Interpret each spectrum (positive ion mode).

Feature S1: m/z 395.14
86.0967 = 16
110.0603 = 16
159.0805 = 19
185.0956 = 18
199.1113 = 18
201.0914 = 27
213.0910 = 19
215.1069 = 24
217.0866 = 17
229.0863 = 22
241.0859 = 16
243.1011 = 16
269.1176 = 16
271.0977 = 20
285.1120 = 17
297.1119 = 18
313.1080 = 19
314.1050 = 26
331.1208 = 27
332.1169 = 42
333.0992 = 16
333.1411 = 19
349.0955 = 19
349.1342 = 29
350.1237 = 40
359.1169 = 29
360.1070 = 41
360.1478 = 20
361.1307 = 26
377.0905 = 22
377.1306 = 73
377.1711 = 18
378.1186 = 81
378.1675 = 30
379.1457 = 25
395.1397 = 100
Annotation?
Reads as calcium adduct ion (CaC13H29N3O6S+). Observed at 2.7 min.

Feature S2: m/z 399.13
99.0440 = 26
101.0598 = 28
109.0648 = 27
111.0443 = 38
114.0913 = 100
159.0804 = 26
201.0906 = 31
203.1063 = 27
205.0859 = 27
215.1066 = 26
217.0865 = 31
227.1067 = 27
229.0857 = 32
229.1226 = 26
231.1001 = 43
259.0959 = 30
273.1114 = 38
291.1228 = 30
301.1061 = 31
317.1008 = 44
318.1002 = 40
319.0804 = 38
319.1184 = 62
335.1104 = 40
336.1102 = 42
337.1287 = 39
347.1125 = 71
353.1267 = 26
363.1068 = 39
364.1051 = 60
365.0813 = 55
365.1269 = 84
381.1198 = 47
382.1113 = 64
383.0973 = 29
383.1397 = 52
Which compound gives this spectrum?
Likely metal adduct ion. Observed at 2.7 min.

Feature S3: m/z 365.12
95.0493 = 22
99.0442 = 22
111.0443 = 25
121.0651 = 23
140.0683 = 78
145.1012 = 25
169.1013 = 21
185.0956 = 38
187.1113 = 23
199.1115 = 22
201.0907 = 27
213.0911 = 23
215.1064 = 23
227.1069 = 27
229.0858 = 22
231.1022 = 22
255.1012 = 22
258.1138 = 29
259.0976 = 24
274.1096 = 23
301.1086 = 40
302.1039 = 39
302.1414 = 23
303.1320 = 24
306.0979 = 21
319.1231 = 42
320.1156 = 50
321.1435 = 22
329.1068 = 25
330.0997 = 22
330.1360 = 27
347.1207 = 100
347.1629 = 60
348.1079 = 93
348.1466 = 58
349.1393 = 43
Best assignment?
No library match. No formula scored well. Fragments with one fitting formula: 169.1013 C13H13+, 145.1012 C11H13+, 121.0651 C8H9O+, 111.0443 C6H7O2+. Observed at 2.9 min.

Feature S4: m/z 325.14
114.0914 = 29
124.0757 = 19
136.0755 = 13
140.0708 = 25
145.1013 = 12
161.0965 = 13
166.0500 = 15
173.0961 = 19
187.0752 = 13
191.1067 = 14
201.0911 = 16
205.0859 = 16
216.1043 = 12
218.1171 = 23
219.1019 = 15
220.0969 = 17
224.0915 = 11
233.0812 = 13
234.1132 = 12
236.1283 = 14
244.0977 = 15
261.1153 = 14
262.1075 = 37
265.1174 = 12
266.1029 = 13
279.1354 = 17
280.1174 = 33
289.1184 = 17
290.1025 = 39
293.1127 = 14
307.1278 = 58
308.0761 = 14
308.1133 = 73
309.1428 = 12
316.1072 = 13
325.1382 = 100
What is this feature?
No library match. No formula scored well. Fragments with one fitting formula: 145.1013 C11H13+. Observed at 2.7 min.

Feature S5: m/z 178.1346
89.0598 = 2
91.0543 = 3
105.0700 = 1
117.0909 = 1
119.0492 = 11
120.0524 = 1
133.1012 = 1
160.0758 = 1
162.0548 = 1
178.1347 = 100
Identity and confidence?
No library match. No formula scored well. Fragments with one fitting formula: 105.0700 C8H9+, 91.0543 C7H7+. Commonly read as 91.0543 (benzyl or tropylium), though other structures fit. Observed at 2.8 min.

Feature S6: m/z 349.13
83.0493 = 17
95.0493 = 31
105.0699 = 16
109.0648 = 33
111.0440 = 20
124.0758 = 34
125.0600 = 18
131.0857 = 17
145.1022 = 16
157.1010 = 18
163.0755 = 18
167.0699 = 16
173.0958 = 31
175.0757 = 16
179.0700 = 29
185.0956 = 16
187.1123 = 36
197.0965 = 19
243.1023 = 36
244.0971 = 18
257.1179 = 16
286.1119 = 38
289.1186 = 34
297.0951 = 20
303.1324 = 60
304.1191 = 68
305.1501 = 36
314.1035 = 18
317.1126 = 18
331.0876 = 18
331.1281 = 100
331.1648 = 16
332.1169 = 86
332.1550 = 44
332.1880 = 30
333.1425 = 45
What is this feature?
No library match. No formula scored well. Fragments with one fitting formula: 157.1010 C12H13+, 145.1022 C11H13+, 131.0857 C10H11+, 105.0699 C8H9+. Observed at 2.7 min.

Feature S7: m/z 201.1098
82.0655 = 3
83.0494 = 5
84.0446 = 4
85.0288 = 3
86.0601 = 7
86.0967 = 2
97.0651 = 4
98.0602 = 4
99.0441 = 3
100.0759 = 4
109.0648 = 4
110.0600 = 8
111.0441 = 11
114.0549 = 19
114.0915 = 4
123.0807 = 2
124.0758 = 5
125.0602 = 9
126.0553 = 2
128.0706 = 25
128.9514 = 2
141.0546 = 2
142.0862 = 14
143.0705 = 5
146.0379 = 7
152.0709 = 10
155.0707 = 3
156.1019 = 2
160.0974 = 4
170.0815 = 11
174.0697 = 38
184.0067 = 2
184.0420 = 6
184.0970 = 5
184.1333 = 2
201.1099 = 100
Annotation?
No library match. No formula scored well. Fragments with one fitting formula: 160.0974 C7H14NO3+, 155.0707 C8H11O3+, 125.0602 C7H9O2+, 82.0655 C5H8N+. Observed at 2.7 min.

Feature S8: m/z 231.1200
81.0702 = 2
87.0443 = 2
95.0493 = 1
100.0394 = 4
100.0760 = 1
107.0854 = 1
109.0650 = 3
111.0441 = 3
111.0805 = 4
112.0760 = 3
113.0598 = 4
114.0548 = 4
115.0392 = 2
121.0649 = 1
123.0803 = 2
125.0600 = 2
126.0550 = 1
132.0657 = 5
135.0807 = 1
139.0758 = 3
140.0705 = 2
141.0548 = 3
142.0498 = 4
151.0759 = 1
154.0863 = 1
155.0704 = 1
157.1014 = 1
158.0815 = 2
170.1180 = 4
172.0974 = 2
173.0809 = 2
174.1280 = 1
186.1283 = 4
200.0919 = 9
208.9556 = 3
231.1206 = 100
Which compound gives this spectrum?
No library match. No formula scored well. Fragments with one fitting formula: 172.0974 C8H14NO3+, 158.0815 C7H12NO3+, 157.1014 C12H13+, 112.0760 C6H10NO+, 107.0854 C8H11+, 100.0760 C5H10NO+, 81.0702 C6H9+. Observed at 2.8 min.

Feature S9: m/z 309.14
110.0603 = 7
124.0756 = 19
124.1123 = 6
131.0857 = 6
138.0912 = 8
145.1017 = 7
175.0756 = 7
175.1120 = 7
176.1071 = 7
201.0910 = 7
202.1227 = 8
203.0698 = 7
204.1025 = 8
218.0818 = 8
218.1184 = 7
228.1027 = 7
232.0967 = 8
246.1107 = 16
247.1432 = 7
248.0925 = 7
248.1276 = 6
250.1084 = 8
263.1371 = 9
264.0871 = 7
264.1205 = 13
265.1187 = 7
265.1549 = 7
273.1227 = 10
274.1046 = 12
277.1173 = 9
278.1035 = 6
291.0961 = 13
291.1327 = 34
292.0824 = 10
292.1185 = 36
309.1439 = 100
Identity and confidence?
Reads as calcium adduct ion (CaC12H29O4S+). Observed at 2.8 min.

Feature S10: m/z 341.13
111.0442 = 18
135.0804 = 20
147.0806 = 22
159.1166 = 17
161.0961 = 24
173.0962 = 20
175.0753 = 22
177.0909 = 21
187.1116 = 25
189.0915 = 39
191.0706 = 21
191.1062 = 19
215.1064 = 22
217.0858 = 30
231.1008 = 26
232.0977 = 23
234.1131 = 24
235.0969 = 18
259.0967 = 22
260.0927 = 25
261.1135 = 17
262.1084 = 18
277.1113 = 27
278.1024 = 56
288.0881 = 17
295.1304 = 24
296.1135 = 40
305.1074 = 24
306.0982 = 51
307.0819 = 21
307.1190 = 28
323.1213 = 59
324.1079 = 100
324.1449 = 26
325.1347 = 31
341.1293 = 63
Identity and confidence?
Likely metal adduct ion. Observed at 2.7 min.

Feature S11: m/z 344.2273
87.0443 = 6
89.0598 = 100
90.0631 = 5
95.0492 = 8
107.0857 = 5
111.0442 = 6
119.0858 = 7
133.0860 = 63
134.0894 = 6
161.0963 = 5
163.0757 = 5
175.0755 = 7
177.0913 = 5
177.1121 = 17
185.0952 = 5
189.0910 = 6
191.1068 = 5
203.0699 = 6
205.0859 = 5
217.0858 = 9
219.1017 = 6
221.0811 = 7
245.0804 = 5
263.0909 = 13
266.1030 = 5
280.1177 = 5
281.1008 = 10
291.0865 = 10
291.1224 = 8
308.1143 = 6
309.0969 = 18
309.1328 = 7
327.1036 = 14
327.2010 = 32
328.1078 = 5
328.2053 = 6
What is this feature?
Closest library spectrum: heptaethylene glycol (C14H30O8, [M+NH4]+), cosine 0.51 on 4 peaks; too weak to name it. No formula scored well. Fragments with one fitting formula: 119.0858 C9H11+, 107.0857 C8H11+, 89.0598 C4H9O2+, 87.0443 C4H7O2+. Commonly read as 89.0598 (polyethylene glycol unit), though other structures fit. Observed at 2.8 min.

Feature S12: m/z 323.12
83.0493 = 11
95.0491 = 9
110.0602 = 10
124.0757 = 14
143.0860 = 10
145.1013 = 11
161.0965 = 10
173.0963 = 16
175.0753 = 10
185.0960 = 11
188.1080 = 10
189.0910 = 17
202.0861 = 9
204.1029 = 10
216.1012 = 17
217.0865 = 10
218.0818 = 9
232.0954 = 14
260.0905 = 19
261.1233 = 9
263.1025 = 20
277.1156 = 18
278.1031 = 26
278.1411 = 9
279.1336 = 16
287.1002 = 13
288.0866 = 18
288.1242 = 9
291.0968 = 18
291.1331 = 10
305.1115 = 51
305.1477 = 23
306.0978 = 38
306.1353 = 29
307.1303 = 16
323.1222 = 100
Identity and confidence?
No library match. No formula scored well. Fragments with one fitting formula: 145.1013 C11H13+, 143.0860 C11H11+. Observed at 2.7 min.

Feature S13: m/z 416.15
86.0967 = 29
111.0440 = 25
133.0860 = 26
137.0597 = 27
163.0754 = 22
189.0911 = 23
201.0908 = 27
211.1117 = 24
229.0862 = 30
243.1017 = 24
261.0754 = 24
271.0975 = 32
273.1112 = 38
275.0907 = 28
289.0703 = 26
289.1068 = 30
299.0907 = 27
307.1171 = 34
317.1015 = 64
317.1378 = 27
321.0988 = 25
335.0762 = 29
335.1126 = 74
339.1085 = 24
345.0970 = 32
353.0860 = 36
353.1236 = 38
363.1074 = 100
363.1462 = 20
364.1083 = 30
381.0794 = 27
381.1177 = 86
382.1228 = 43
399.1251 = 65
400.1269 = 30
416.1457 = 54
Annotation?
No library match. No formula scored well. Fragments with one fitting formula: 86.0967 C5H12N+. Commonly read as 86.0967 (leucine or isoleucine immonium), though other structures fit. Observed at 2.7 min.

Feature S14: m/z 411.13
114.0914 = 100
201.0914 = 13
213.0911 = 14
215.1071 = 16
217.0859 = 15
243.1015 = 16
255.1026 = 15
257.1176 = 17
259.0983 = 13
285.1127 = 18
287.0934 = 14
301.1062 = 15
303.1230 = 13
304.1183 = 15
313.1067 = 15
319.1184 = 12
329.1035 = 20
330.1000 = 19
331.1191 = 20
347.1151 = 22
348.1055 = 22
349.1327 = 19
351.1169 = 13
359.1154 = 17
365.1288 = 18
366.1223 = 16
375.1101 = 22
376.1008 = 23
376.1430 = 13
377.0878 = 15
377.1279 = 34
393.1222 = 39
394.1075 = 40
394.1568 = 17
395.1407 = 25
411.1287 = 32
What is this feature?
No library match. No formula scored well. Observed at 2.7 min.

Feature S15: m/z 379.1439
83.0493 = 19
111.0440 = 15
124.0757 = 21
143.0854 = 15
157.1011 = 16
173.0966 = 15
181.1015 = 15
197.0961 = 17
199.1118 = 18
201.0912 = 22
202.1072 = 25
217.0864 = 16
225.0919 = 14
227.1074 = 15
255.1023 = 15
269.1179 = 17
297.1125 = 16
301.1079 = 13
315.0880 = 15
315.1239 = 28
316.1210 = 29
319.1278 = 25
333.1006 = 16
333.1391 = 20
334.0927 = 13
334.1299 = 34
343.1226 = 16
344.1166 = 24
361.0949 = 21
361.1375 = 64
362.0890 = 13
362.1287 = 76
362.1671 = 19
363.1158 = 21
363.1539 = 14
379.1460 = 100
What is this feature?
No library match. No formula scored well. Fragments with one fitting formula: 157.1011 C12H13+, 143.0854 C11H11+. Observed at 2.8 min.

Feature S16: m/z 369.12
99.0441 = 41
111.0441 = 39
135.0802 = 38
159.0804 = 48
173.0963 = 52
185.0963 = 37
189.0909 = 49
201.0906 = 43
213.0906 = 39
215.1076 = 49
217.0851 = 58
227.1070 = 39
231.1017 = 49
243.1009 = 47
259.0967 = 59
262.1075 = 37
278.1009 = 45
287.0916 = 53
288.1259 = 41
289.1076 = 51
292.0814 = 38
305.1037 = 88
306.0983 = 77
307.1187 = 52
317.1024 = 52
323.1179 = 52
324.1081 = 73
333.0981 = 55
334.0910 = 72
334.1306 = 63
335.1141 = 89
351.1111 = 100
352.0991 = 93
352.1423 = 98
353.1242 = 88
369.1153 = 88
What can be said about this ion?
Likely metal adduct ion. Observed at 2.8 min.

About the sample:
Source given for the study: environmental samples
MS platform: Q Exactive
Preparation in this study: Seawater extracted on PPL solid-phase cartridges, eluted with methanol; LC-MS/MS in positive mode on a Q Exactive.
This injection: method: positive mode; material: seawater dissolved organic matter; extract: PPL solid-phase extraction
Study: Marine DOM Hawaii K-Bay Survey
Repository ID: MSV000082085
